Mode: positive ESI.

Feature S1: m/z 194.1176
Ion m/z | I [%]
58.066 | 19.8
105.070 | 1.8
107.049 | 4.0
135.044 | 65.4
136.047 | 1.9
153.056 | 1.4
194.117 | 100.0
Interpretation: [M]+ of C11H16NO2; a weak lead is (4-carboxyphenyl)methyl-trimethylazanium, C[N+](C)(C)Cc1ccc(C(=O)O)cc1 or something close to it. tR 67 s.
Ranked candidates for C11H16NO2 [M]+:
- (4-carboxyphenyl)methyl-trimethylazanium, C[N+](C)(C)Cc1ccc(C(=O)O)cc1, p=0.50
- (3-carboxyphenyl)methyl-trimethylazanium, C[N+](C)(C)Cc1cccc(C(=O)O)c1, p=0.06
- other, p=0.44
Assigned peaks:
- 58.066 = C3H8N+
- 107.049 = C7H7O+ (C4H9NO lost)
- 135.044 = C8H7O2+ (C3H9N lost)
- 194.117 = C11H16NO2+ (precursor)

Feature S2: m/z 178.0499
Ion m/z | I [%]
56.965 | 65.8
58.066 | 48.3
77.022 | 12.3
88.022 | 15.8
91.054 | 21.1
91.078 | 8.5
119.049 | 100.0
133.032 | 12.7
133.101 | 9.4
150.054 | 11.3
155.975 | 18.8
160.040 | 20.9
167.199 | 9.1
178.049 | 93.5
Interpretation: Best ion formula, uncertain: C9H8NO3+. The call may need more than this one scan. tR 65 s.

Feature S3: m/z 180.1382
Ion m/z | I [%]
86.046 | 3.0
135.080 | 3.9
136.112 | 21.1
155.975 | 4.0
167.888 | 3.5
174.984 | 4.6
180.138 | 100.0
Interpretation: Ion formula C11H18NO+; adduct and structure open. This scan alone may not settle the call. tR 64 s.
Assigned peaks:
- 135.080 = C9H11O+ (C2H7N lost)
- 136.112 = C9H14N+ (C2H4O lost)
- 180.138 = C11H18NO+ (precursor)

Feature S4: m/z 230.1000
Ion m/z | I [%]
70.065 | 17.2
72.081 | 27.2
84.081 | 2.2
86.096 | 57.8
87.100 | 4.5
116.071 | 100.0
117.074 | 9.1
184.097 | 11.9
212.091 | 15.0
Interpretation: Best ion formula, uncertain: C13H13N2O2+. The selected precursor is its M+1 isotope peak. tR 67 s.

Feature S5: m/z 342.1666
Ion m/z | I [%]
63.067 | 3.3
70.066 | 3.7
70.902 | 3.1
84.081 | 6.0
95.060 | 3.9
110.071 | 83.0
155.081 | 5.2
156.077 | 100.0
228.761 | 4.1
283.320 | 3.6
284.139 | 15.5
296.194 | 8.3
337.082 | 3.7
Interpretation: Best ion formula, uncertain: C15H24N3O6+. This scan alone may not settle the call. tR 66 s.
Assigned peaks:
- 84.081 = C5H10N+
- 110.071 = C5H8N3+
- 155.081 = C7H11N2O2+
- 156.077 = C6H10N3O2+

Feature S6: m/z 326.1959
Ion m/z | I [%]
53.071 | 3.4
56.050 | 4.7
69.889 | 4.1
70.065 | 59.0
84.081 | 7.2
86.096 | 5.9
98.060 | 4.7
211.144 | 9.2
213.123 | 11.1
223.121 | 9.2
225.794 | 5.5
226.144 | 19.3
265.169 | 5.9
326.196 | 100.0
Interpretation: Candidate ion formulas, none certain: C17H28NO5+ (62% of fragment height). If C17H28NO5+: fragment formulas: 226.144 C12H20NO3+, 98.060 C5H8NO+, 86.096 C5H12N+, 84.081 C5H10N+, 70.065 C4H8N+, 56.050 C3H6N+. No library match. tR 65 s.

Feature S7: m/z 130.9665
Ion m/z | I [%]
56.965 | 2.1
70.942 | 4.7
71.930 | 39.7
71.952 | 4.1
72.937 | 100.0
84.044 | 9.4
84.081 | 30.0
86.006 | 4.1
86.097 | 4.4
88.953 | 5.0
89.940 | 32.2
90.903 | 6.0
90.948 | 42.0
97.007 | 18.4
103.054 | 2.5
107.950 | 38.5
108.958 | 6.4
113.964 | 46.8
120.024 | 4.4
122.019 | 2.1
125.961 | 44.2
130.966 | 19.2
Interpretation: Likely inorganic or metal-containing ion. tR 66 s.

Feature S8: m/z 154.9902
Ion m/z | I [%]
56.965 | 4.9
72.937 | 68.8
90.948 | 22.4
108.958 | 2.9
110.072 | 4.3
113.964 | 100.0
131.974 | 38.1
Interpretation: Likely inorganic or metal-containing ion. tR 63 s.

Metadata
Organism or sample type: Mus musculus
Acquired on: Q Exactive
Method: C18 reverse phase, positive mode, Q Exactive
Latitude and longitude as deposited: 42.06 N, 87.67 W
Sleep: ad libitum
Material: stool
Treatment: BBS (control)
Strain: C57BL/6N
Extract: methanol-water (1:1)
Time: pre sleep deprivation
Data set: ONR Primary - Stool
